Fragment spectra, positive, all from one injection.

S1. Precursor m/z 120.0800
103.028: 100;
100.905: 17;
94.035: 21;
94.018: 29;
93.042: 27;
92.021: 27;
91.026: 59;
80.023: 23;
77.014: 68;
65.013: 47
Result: Best ion formula, uncertain: C8H10N+. A better scan would help confirm this. Much of the strong signal is not assigned to this ion. It comes off at 1.4 min.

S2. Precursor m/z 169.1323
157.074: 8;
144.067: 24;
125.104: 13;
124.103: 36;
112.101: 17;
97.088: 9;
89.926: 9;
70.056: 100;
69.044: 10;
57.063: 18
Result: Best ion formula, uncertain: C9H17N2O+. A better scan would help confirm this. Much of the strong signal is not assigned to this ion. It comes off at 1.0 min.

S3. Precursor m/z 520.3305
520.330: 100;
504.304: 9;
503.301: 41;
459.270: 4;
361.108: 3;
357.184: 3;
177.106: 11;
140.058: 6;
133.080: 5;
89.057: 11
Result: Losses from the precursor: NH3 to 503.301. Ion formula C22H50NO12+; adduct and structure open. A better scan would help confirm this. It comes off at 1.1 min.

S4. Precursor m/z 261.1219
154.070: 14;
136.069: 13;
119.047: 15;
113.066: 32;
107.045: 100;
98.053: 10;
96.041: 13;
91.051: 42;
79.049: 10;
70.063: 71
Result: Ion formula C14H17N2O3+; adduct and structure open. A better scan would help confirm this. It comes off at 1.0 min.

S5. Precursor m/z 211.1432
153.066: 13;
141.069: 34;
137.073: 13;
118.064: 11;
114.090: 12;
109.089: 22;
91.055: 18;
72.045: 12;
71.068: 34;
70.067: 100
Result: Assigned ions: 153.066 C7H9N2O2+, 118.064 C8H8N+, 114.090 C6H12NO+, 91.055 C7H7+, 72.045 C3H6NO+. Ion formula C11H19N2O2+; adduct and structure open. Much of the strong signal is not assigned to this ion. It comes off at 1.2 min.

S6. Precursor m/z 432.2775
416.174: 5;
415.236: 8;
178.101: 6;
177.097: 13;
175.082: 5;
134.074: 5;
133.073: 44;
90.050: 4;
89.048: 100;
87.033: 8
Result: Best ion formula, uncertain: C18H42NO10+. A better scan would help confirm this. It comes off at 1.0 min.

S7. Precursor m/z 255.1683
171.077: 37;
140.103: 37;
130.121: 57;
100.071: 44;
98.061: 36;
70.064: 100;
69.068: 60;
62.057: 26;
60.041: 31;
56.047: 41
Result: Ion formula C13H23N2O3+; adduct and structure open. A better scan would help confirm this. Much of the strong signal is not assigned to this ion. It comes off at 1.2 min.

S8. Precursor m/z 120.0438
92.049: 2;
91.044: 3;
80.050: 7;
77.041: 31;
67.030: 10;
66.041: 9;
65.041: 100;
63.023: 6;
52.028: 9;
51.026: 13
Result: Ion formula C7H6NO+; adduct and structure open. A better scan would help confirm this. Much of the strong signal is not assigned to this ion. It comes off at 1.2 min.

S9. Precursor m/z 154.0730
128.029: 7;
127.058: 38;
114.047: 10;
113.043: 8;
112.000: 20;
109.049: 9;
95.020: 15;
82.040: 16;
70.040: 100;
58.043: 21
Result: Best ion formula, uncertain: C5H8N5O+. A better scan would help confirm this. It comes off at 1.3 min.

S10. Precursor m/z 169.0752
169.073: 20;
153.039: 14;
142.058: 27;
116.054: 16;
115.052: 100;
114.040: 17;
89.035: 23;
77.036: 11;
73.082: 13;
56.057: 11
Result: C11H9N2+; most likely C11H8N2 as [M+H]+. No structure assigned. It comes off at 1.1 min.

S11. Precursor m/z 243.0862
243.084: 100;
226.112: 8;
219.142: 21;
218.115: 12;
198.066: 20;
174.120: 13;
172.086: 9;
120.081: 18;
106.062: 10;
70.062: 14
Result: Losses from the precursor: CH3NO to 198.066. Ion formula C12H11N4O2+; adduct and structure open. A better scan would help confirm this. It comes off at 1.3 min.

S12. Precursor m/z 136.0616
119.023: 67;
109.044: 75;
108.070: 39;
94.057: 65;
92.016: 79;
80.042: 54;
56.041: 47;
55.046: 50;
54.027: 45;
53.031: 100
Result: Ion formula C5H6N5+; adduct and structure open. A better scan would help confirm this. Much of the strong signal is not assigned to this ion. It comes off at 1.2 min.

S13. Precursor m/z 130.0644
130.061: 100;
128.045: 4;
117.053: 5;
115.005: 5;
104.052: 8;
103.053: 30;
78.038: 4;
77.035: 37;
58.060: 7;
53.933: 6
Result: Losses from the precursor: HCN to 103.053. It comes off at 1.3 min.

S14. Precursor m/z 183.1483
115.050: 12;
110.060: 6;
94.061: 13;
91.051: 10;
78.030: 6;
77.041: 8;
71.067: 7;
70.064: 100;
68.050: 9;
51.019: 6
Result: Best ion formula, uncertain: C10H19N2O+. It comes off at 1.2 min.

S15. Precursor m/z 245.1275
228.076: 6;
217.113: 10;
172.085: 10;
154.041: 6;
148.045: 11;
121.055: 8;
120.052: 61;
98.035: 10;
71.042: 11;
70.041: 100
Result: Best ion formula, uncertain: C14H17N2O2+. A better scan would help confirm this. It comes off at 1.3 min.
Ranked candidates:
- cyclo(L-Phe-D-Pro), O=C1NC(Cc2ccccc2)C(=O)N2CCCC12 as [M+H]+: 0.17
- Prolylyphenylalanine, O=C(O)C(Cc1ccccc1)NC(=O)C1CCCN1 as [M+H-H2O]+: 0.03
- not listed: 0.80

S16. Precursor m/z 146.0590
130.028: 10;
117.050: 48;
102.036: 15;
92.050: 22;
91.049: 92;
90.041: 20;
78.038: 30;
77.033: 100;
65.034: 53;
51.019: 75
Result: Best ion formula, uncertain: C9H8NO+. Much of the strong signal is not assigned to this ion. It comes off at 1.1 min.

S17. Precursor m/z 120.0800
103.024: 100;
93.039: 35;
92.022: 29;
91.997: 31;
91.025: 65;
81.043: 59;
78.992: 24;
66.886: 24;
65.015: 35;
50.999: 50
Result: Best ion formula, uncertain: C8H10N+. A better scan would help confirm this. It comes off at 1.4 min.

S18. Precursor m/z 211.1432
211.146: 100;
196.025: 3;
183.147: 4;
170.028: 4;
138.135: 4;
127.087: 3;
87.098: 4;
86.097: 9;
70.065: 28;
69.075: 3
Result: Fragments with one fitting formula: 86.097 C5H12N+, 70.065 C4H8N+. Candidate ion formulas, none certain: C11H19N2O2+ 0.46. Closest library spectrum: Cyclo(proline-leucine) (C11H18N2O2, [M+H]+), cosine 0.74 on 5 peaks; too weak to name it. It comes off at 1.2 min.

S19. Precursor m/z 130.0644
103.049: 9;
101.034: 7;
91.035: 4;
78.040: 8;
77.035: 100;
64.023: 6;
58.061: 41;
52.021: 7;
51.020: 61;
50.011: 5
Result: Ion formula C9H8N+; adduct and structure open. A better scan would help confirm this. Much of the strong signal is not assigned to this ion. It comes off at 1.3 min.

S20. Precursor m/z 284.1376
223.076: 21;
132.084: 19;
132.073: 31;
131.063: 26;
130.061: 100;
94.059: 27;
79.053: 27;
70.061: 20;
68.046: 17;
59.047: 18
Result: C16H18N3O2+; most likely C16H17N3O2 as [M+H]+. No structure assigned. Much of the strong signal is not assigned to this ion. It comes off at 1.3 min.

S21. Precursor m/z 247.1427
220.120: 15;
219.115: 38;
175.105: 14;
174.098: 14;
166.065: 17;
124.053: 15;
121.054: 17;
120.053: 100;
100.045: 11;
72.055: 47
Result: Best ion formula, uncertain: C14H19N2O2+. A better scan would help confirm this. It comes off at 1.4 min.

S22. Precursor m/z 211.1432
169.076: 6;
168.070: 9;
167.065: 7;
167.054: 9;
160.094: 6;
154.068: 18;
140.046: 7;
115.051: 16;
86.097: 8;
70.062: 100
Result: Fragment formulas: 115.051 C4H7N2O2+, 86.097 C5H12N+. Best ion formula, uncertain: C11H19N2O2+. Much of the strong signal is not assigned to this ion. It comes off at 1.1 min.

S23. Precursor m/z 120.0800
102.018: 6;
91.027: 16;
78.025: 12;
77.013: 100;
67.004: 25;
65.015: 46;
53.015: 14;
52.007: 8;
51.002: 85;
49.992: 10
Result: Best ion formula, uncertain: C8H10N+. A better scan would help confirm this. Much of the strong signal is not assigned to this ion. It comes off at 1.3 min.

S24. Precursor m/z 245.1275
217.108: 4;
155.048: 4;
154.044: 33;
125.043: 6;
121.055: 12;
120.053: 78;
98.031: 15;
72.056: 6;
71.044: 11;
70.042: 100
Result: Ion formula C14H17N2O2+; adduct and structure open. A better scan would help confirm this. Much of the strong signal is not assigned to this ion. It comes off at 1.3 min.

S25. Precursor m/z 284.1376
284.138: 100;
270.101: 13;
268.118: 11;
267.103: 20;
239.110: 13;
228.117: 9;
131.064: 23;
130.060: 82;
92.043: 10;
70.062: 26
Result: C16H18N3O2+; most likely C16H17N3O2 as [M+H]+. No structure assigned. It comes off at 1.3 min.

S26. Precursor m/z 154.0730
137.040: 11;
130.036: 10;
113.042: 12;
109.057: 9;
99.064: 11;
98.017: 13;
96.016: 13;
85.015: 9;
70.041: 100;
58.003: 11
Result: Best ion formula, uncertain: C5H8N5O+. A better scan would help confirm this. It comes off at 1.3 min.

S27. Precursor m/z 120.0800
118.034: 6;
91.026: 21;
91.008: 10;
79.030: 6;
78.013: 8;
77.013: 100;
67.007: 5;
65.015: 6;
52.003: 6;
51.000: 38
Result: Best ion formula, uncertain: C8H10N+. A better scan would help confirm this. Much of the strong signal is not assigned to this ion. It comes off at 1.4 min.

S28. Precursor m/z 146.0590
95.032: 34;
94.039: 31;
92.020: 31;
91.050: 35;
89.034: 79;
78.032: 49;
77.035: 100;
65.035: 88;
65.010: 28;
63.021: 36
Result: Best ion formula, uncertain: C9H8NO+. Much of the strong signal is not assigned to this ion. It comes off at 1.1 min.

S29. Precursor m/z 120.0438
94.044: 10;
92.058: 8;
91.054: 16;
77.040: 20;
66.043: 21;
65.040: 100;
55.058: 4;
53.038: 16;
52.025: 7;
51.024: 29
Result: Ion formula C7H6NO+; adduct and structure open. A better scan would help confirm this. Much of the strong signal is not assigned to this ion. It comes off at 1.3 min.

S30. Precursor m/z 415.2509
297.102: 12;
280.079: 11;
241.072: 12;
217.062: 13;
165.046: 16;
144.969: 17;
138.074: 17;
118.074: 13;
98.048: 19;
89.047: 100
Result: Best ion formula, uncertain: C18H39O10+. A better scan would help confirm this. Much of the strong signal is not assigned to this ion. It comes off at 1.0 min.

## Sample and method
Organism: Antarctic bacteria
Mass spectrometer: Agilent QTOF
Run details: treatment: sodium nitroprusside (SNP)
Dataset: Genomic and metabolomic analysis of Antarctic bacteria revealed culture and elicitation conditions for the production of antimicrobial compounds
Keywords: Metabolome, Antarctic, Bacteria
MassIVE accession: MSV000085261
